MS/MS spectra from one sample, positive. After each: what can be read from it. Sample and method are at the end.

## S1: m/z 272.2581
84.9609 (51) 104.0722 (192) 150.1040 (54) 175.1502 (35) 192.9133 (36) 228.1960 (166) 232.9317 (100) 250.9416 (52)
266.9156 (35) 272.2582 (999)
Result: Best ion formula, uncertain: C16H34NO2+. Elutes at 243 s.

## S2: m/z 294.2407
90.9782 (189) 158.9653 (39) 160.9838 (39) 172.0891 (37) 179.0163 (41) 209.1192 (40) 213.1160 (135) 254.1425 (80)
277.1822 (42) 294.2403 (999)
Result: The ion is C16H33NNaO2+. This ion alone may not settle the call. Elutes at 271 s.

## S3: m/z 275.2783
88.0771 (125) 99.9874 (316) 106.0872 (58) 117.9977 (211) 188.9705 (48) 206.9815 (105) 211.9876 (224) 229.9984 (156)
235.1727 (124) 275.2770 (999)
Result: No formula scored well. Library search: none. Elutes at 274 s.

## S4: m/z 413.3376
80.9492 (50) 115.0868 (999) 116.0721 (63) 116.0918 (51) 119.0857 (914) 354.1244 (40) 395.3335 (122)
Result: Tentative formulas, best first: C23H45N2O4+ (score 0.66, explains 50%). If right, neutral C23H44N2O4, [M+H]+. Assuming C23H45N2O4+: peaks explained: 119.0857 C9H11+, 115.0868 C5H11N2O+. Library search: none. Elutes at 295 s.

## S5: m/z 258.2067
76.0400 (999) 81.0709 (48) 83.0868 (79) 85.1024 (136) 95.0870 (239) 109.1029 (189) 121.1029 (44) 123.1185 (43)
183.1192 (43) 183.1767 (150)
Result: Likely N-Lauroylglycine, CCCCCCCCCCCC(=O)NCC(=O)O or a close isomer (C14H27NO3, [M+H]+). Class: Carboxylic acids and derivatives. This scan alone may not settle the call. Elutes at 302 s.
Chance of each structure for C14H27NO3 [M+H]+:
N-Lauroylglycine, CCCCCCCCCCCC(=O)NCC(=O)O (86%)
not listed (14%)
Annotated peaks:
85.1024 C6H13+
81.0709 C6H9+
76.0400 C2H6NO2+

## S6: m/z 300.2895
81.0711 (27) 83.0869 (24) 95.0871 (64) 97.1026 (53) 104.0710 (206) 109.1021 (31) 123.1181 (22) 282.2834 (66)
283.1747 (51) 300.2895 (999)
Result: Ion C18H38NO2+, likely [M+H]+ of C18H37NO2; structure open. This scan alone may not settle the call. Elutes at 313 s.
Annotated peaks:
300.2895 C18H38NO2+ (precursor)
123.1181 C9H15+
109.1021 C8H13+
104.0710 C4H10NO2+
81.0711 C6H9+

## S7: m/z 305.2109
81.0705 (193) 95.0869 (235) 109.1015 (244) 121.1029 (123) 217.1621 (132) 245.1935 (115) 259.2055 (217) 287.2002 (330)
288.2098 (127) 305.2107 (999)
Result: The ion is C19H29O3+. Elutes at 317 s.

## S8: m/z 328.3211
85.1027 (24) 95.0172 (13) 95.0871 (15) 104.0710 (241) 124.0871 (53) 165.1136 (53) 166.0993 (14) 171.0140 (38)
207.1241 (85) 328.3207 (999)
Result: Ion C20H42NO2+, likely [M+H]+ of C20H41NO2; structure open. Elutes at 320 s.
Annotated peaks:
328.3207 C20H42NO2+ (precursor)
104.0710 C4H10NO2+

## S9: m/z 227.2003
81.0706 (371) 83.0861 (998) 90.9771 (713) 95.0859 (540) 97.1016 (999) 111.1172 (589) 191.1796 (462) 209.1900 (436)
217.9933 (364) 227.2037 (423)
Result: The ion is C14H27O2+. This scan alone may not settle the call. Elutes at 325 s.

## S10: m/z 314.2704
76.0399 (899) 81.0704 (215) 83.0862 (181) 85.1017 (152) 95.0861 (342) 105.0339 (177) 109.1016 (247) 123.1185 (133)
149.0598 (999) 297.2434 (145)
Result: Likely N-palmitoylglycine, CCCCCCCCCCCCCCCC(=O)NCC(=O)O or a close isomer (C18H35NO3, [M+H]+). Class: Carboxylic acids and derivatives. Elutes at 336 s.
Chance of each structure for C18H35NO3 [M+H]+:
N-palmitoylglycine, CCCCCCCCCCCCCCCC(=O)NCC(=O)O (84%)
not listed (16%)
Annotated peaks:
297.2434 C18H33O3+ (NH3 lost)
109.1016 C8H13+
105.0339 C7H5O+
95.0861 C7H11+
85.1017 C6H13+
83.0862 C6H11+
81.0704 C6H9+
76.0399 C2H6NO2+

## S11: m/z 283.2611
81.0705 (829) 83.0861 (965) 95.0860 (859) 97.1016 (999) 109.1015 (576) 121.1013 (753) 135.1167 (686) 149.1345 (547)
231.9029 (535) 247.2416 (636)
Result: Mass differences fit 2 H2O to 247.2416. Fragments with one fitting formula: 83.0861 C6H11+, 81.0705 C6H9+. No formula scored well. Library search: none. Elutes at 345 s.

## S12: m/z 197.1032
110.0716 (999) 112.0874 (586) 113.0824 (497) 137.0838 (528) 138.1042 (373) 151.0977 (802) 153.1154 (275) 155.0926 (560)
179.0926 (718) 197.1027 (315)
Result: Ion C8H13N4O2+, likely [M+H]+ of C8H12N4O2; structure open. Elutes at 358 s.
Chance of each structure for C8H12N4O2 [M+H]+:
2-acetamido-3-(1H-imidazol-5-yl)propanamide, CC(=O)NC(Cc1cnc[nH]1)C(N)=O (9%)
N-acetyl-2-amino-3-(1H-imidazol-5-yl)propanamide, CC(=O)NC(=O)C(N)Cc1cnc[nH]1 (6%)
CC(=N)NC(Cc1cnc[nH]1)C(=O)O (in silico) (3%)
not listed (82%)
Annotated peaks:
197.1027 C8H13N4O2+ (precursor)
179.0926 C8H11N4O+ (H2O lost)
155.0926 C6H11N4O+ (C2H2O lost)
151.0977 C7H11N4+ (CH2O2 lost)
113.0824 C4H9N4+ (C4H4O2 lost)
112.0874 C5H10N3+ (C3H3NO2 lost)
110.0716 C5H8N3+ (C3H5NO2 lost)

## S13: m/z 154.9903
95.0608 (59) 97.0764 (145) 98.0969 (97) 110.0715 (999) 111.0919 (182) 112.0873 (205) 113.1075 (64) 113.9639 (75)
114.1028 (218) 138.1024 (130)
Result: No formula scored well. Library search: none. Elutes at 361 s.

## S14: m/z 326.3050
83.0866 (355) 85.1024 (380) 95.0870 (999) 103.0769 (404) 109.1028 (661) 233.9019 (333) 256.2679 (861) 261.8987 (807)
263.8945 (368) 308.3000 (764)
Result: No formula scored well. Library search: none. Elutes at 365 s.

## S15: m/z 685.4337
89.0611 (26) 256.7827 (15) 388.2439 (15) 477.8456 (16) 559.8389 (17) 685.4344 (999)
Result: The ion is C42H63NaO4P+. This ion alone may not settle the call. Elutes at 366 s.

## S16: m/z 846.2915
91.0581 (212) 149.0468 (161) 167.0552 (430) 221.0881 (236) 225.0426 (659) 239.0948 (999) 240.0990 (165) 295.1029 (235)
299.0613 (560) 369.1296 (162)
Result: Likely siloxane background ion. Elutes at 410 s.

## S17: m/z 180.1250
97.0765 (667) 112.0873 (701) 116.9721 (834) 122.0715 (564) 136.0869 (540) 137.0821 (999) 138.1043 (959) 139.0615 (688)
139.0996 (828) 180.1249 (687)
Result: Best ion formula, uncertain: C8H14N5+. Elutes at 444 s.

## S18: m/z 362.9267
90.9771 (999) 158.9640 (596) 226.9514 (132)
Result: Likely salt cluster ion: C5H5O10Na6+. Elutes at 446 s.

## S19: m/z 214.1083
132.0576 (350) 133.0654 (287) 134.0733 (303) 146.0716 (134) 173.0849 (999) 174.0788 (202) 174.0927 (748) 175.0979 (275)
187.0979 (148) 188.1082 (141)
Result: Best ion formula, uncertain: C11H12N5+. The call may need more than this one scan. Much of the strong signal is not assigned to this ion. Elutes at 446 s.

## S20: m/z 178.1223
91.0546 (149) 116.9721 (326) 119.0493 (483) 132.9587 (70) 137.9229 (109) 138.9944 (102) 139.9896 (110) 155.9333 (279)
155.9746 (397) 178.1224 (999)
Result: Best ion formula, uncertain: C11H16NO+. Elutes at 469 s.

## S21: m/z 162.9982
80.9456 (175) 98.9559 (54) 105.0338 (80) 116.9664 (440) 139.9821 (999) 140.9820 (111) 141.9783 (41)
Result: Likely inorganic or metal-containing ion. Elutes at 540 s.

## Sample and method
Source: Homo sapiens
Instrument: Q Exactive
Preparation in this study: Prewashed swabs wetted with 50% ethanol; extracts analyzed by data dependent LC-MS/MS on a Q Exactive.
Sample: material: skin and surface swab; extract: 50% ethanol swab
Data set: Wide MS Course Group 1 Person 1.1 through 1.4
Accession: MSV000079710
